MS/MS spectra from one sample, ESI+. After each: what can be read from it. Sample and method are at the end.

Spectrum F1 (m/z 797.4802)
{70.0681[308];86.1001[138];101.0754[378];169.1410[281];197.1377[331] (C7H15N7+•);198.1339[218];214.1646[111];215.1486[114];226.1289[1000];227.1317[109];229.1637[95];243.1461[205];307.1915[132];325.2019[494];326.2054[96];339.2180[480] (C20H27N4O+);371.2090[98];438.2906[221];468.2660[431] (C18H38N5O9+);469.2694[103];567.3392[217] (C28H47N4O8+);653.3911[102]}
Ion C37H65N8O11+, likely [M+H]+ of C37H64N8O11; structure open. A better scan would help confirm this. Estimated probability 0.76. Eluted at 326 s.

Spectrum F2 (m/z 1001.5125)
{155.0882[86];183.1575[100];230.1237[549];233.1389[181];245.1401[97] (C13H17N4O+);252.1457[139] (C11H18N5O2+);261.1351[203] (C13H17N4O2+);337.2383[787];338.2415[138];365.2347[1000];366.2379[195];408.2106[110] (C16H26N9O4+);440.2701[94];505.2661[88];512.3105[99];528.3058[89];577.3258[100];594.3513[812];595.3544[269];741.4272[83];744.4422[121];772.4378[165]}
Ion C50H69N10O12+, likely [M+H]+ of C50H68N10O12; structure open. A better scan would help confirm this. Estimated probability 0.85. Eluted at 328 s.
Candidates for C50H68N10O12 [M+H]+, with the chance of each: CCC(C)C(NC(=O)C1CCCN1C(=O)CNC(=O)C1CCCN1C(=O)C(Cc1ccccc1)NC(=O)C1CCCN1C(=O)C(N)Cc1ccc(O)cc1)C(=O)N1CCCC1C(=O)NC(CC(N)=O)C(=O)O: 0.31; not listed: 0.69

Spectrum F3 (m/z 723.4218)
{70.0682[353];86.1001[90];110.0761[349];116.0755[81];120.0866[98];155.0887[83];183.1570[337];211.1538[286] (C8H17N7+•);217.1420[117];223.1655[552] (C9H23N2O4+);229.1653[77] (C10H21N4O2+);233.1388[85];244.1401[93] (C9H18N5O3+);245.1304[217];251.1615[387] (C11H19N6O+);252.1605[68];263.1507[1000] (C13H19N4O2+);264.1542[147];285.1472[355];337.2375[77];376.2065[81];398.2370[137] (C13H32N7O7+)}
Ion C37H55N8O7+, likely [M+H]+ of C37H54N8O7; structure open. A better scan would help confirm this. Estimated probability 0.88. Eluted at 328 s.

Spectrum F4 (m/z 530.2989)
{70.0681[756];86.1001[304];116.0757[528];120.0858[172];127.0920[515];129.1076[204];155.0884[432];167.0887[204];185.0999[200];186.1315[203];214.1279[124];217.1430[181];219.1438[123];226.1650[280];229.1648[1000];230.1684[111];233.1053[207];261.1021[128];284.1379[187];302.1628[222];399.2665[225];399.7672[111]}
Ion formula C27H40N5O6+; adduct and structure open. A better scan would help confirm this. Eluted at 331 s.

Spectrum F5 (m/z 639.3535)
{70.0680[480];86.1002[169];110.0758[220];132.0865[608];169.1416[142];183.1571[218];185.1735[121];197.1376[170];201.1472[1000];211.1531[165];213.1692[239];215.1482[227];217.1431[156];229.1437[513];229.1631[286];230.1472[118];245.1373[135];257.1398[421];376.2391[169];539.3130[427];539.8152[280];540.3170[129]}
Ion formula probably C33H47N6O7+. A better scan would help confirm this. Eluted at 332 s.

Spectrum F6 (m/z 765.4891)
{70.0680[353];86.1004[96];115.0915[86];169.1409[349];185.1732[174];197.1369[225];198.1322[184];211.1533[103] (C8H17N7+•);213.1695[336];226.1288[666];229.1644[192];233.1387[101];242.1606[93] (C10H20N5O2+);243.1450[90] (C10H19N4O3+);244.1399[261] (C9H18N5O3+);260.1720[164] (C10H22N5O3+);310.2257[216] (C17H30N2O3+•);326.2209[127];340.2010[126] (C20H26N3O2+);357.2292[1000] (C20H29N4O2+);358.2321[171];553.3585[91] (C28H49N4O7+)}
Ion C37H65N8O9+, likely [M+H]+ of C37H64N8O9; structure open. A better scan would help confirm this. Estimated probability 0.76. Eluted at 333 s.

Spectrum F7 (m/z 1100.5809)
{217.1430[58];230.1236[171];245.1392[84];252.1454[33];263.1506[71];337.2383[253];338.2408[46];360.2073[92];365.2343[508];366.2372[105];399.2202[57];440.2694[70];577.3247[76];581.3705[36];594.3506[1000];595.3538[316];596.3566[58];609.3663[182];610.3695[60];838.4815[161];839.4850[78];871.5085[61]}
Ion formula C55H78N11O13+; adduct and structure open. A better scan would help confirm this. Eluted at 334 s.

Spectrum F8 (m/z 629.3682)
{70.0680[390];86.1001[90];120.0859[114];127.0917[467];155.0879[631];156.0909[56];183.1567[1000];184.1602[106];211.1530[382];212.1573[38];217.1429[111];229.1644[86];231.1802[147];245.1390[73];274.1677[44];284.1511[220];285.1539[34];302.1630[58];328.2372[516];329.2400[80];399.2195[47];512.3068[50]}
Ion formula C32H49N6O7+; adduct and structure open. A better scan would help confirm this. Eluted at 334 s.

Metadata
Source: Burkholderia
MS platform: impact
Strain: Burkholderia cenocepacia J2315
Genotype: hmgA variant
Medium: LB
Extract: solid-phase extraction
Title: Burkholderia trimethoprim LB
MassIVE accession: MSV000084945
